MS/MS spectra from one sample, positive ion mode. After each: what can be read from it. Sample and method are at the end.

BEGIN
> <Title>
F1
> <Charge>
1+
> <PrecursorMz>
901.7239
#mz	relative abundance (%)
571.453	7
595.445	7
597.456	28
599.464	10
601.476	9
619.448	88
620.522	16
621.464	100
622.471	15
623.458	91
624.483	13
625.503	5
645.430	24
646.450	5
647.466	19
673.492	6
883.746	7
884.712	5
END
Composition C57H98NaO6+; not identified further. A better scan would help confirm this. Much of the strong signal is not assigned to this ion. Retention 1616 s.

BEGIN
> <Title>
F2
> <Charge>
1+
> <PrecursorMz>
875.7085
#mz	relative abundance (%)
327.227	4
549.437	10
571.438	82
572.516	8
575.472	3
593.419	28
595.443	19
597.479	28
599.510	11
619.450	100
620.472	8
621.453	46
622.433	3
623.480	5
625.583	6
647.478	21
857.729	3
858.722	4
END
Composition C55H96NaO6+; not identified further. A better scan would help confirm this. Retention 1621 s.

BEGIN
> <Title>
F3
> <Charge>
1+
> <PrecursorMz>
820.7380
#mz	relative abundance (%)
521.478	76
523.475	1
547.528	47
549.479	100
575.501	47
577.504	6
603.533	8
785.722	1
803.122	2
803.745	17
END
Composition C51H98NO6+; not identified further. Retention 1622 s.

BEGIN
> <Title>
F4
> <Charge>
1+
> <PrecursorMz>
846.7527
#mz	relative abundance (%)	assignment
547.500	74
549.485	2
573.653	1
575.502	100	C37H67O4+
601.468	2
603.524	2
811.678	2
829.659	20
END
Likely formula C53H96O6 ([M+NH4]+, ion C53H100NO6+). A better scan would help confirm this. Retention 1623 s.

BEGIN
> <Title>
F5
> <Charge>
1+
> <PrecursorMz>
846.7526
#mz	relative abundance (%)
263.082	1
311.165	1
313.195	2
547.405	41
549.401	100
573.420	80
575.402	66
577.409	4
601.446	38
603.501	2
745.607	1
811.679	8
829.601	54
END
Composition C53H100NO6+; not identified further. A better scan would help confirm this. Much of the strong signal is not assigned to this ion. Retention 1631 s.

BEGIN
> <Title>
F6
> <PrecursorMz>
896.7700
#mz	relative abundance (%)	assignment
267.203	2
269.232	3
285.203	4
287.240	5
313.277	8
337.274	2
339.352	3
549.485	50	C35H65O4+
573.497	2
575.503	100	C37H67O4+
577.520	66	C37H69O4+
597.483	14
599.494	15	C38H65NO4+•
601.553	3
623.497	38
625.547	6
861.707	6
879.729	93
END
Ion formula probably C57H102NO6+. Retention 1631 s.

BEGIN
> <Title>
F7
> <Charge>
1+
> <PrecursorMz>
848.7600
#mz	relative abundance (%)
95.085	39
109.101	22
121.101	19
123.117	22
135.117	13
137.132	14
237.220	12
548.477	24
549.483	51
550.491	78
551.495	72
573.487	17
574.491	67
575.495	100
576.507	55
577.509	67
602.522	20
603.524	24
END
Composition C53H100NO6+; not identified further. What was isolated is the M+2 isotope of that ion. Retention 1635 s.

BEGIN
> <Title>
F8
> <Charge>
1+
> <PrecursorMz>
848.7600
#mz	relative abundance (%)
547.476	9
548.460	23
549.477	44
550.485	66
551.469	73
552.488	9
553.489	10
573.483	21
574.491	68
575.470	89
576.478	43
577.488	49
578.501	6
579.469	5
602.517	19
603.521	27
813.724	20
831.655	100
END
Composition C53H100NO6+; not identified further. What was isolated is the M+2 isotope of that ion. Retention 1635 s.

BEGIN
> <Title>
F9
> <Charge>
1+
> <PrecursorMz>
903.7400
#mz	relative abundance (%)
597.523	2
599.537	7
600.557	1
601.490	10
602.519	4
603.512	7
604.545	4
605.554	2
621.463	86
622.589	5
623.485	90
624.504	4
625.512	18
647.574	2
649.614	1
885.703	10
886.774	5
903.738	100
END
Composition C57H100NaO6+; not identified further. A better scan would help confirm this. Much of the strong signal is not assigned to this ion. Retention 1635 s.

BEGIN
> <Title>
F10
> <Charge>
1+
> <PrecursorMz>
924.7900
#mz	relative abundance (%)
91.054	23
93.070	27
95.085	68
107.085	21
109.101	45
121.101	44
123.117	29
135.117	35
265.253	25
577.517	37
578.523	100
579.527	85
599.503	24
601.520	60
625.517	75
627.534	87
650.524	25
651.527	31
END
Composition C59H104NO6+; not identified further. Likely class: Glycerolipids. What was isolated is the M+2 isotope of that ion. Retention 1636 s.

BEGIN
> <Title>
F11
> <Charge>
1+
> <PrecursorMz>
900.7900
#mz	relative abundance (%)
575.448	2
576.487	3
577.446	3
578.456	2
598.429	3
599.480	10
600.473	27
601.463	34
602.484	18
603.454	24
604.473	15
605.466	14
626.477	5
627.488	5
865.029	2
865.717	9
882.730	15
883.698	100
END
Ion formula probably C57H104NO6+. What was isolated is the M+2 isotope of that ion. Retention 1641 s.

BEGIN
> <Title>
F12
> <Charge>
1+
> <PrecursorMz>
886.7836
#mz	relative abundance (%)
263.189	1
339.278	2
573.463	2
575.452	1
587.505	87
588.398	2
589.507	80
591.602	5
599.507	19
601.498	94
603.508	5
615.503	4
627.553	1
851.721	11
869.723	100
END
Composition C56H104NO6+; not identified further. Much of the strong signal is not assigned to this ion. Retention 1643 s.

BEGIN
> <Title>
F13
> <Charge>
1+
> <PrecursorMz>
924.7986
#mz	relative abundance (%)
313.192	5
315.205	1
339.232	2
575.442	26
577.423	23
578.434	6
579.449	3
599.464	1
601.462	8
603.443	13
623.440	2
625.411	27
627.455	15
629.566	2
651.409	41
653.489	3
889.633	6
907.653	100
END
Ion formula probably C59H106NO6+. Much of the strong signal is not assigned to this ion. Retention 1645 s.

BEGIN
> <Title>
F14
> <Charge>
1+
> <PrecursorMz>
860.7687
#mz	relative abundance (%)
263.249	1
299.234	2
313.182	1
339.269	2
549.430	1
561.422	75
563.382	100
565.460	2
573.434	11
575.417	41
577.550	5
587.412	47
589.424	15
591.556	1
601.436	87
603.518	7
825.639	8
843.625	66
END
Ion formula probably C54H102NO6+. Much of the strong signal is not assigned to this ion. Retention 1647 s.

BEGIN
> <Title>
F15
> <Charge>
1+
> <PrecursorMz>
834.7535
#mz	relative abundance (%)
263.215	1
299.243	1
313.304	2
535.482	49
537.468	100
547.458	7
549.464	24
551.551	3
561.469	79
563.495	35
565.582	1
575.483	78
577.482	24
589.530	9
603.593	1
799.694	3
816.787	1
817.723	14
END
Composition C52H100NO6+; not identified further. A better scan would help confirm this. Much of the strong signal is not assigned to this ion. Retention 1648 s.

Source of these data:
Sample origin: Homo sapiens
Instrument: LTQ Velos ETD
Study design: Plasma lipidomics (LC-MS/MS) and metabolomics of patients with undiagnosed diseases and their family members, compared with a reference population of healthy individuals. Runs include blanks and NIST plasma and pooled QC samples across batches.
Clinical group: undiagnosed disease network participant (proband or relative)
Material: blood plasma
Method: LC-MS/MS lipidomics, positive mode
Study: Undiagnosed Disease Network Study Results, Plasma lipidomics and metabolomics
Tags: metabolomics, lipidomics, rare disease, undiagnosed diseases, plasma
